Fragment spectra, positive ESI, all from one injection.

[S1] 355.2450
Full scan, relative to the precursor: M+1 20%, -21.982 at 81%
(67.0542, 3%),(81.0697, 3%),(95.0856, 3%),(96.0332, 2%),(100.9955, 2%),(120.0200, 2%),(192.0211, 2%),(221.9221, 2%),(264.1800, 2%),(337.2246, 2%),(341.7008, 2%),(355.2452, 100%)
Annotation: The ion is C18H36NaO5+. Another ion of the same compound would help confirm this. Observed at 491 s. Collision energy 60.

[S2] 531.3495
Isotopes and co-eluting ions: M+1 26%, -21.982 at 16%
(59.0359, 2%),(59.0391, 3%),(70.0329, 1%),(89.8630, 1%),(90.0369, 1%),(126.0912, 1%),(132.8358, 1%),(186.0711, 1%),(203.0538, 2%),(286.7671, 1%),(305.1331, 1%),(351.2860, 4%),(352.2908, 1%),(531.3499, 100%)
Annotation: Neutral losses: C6H12O6 to 351.2860. By mass alone: 126.0912 C7H12NO+. No confident formula. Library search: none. Observed at 492 s. Collision energy 60.

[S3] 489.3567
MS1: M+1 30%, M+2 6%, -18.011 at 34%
(67.0542, 32%) <C5H7+>,(69.0698, 28%) <C5H9+>,(79.0541, 39%) <C6H7+>,(81.0698, 67%) <C6H9+>,(91.0542, 74%) <C7H7+>,(93.0698, 50%) <C7H9+>,(95.0854, 66%) <C7H11+>,(105.0699, 100%) <C8H9+>,(107.0854, 60%) <C8H11+>,(109.1012, 29%) <C8H13+>,(119.0855, 87%) <C9H11+>,(121.1012, 36%) <C9H13+>,(131.0855, 43%) <C10H11+>,(133.1012, 54%) <C10H13+>,(145.1012, 56%) <C11H13+>,(147.1167, 35%) <C11H15+>,(159.1167, 27%) <C12H15+>,(175.1479, 37%) <C13H19+>,(177.1633, 29%) <C13H21+>,(187.1481, 39%) <C14H19+>,(203.1794, 58%) <C15H23+>,(205.1587, 79%) <C14H21O+>
Annotation: C30H49O5+; most likely C30H48O5 as [M+H]+. No structure assigned. Class: Prenol lipids. Observed at 494 s. Collision energy 60.
Structure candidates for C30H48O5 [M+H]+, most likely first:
  euscaphic acid, CC1CCC2(C(=O)O)CCC3(C)C(=CCC4C5(C)CC(O)C(O)C(C)(C)C5CCC43C)C2C1(C)O: 0.11
  Asiatic Acid, CC1CCC2(C(=O)O)CCC3(C)C(=CCC4C5(C)CC(O)C(O)C(C)(CO)C5CCC43C)C2C1C: 0.09
  CC1CC(C(=O)O)C2CCC3(C)C(=CCC4C5(C)CC(O)C(O)C(C)(CO)C5CCC43C)C2C1C: 0.05
  CC1CCC2(C(=O)O)CCC3(C)C(=CCC4C5(C)CCC(O)(O)C(C)(CO)C5CCC43C)C2C1C: 0.03
  arjunic acid, CC1(C)CCC2(C(=O)O)CCC3(C)C(=CCC4C5(C)CC(O)C(O)C(C)(C)C5CCC43C)C2C1O: 0.03
  something else: 0.69

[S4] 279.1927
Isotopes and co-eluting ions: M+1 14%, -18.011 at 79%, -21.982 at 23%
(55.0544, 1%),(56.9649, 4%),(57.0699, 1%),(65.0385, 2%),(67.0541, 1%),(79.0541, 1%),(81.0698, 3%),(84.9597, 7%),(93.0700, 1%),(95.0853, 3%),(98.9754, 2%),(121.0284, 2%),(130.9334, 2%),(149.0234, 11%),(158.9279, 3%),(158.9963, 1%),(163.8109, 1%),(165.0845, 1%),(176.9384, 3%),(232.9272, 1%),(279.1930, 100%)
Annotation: By mass alone: 95.0853 C7H11+, 81.0698 C6H9+, 79.0541 C6H7+, 67.0541 C5H7+, 65.0385 C5H5+, 57.0699 C4H9+, 55.0544 C4H7+. No confident formula. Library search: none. Observed at 496 s. Collision energy 60.

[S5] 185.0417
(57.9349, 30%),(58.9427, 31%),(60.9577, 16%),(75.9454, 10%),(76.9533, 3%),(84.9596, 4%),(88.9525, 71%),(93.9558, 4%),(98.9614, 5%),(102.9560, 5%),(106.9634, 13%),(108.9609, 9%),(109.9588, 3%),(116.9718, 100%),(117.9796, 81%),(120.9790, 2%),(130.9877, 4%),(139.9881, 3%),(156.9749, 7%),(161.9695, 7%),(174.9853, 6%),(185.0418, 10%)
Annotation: Reads as inorganic or metal-containing ion. The spectrum may be mixed. Observed at 503 s. Collision energy 60.

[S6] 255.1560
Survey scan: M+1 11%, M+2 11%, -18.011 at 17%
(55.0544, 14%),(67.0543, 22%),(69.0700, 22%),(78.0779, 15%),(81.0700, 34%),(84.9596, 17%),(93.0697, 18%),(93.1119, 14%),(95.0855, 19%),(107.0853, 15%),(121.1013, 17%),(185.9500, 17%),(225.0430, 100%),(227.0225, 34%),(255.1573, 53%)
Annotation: Reads as siloxane background ion. Observed at 504 s. Collision energy 60.

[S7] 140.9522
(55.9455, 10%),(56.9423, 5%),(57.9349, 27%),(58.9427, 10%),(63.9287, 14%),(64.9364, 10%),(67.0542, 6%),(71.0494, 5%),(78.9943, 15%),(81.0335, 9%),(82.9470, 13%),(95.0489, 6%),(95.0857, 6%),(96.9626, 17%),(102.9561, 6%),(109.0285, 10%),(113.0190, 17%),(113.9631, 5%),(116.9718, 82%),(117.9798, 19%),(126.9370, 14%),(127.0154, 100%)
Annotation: No confident formula. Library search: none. The spectrum may be mixed. Observed at 505 s. Collision energy 60.

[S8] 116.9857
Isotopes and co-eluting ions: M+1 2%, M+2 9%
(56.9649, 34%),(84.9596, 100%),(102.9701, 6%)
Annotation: Reads as inorganic or metal-containing ion. Observed at 515 s. Collision energy 60.

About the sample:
Organism or sample type: Quercus ilex
MS platform: Thermo Q Exactive Orbitrap
Treatment: combined stress (P. cinnamomi inoculation plus drought)
Method: positive mode
Material: leaf
Time: day 12
Sample: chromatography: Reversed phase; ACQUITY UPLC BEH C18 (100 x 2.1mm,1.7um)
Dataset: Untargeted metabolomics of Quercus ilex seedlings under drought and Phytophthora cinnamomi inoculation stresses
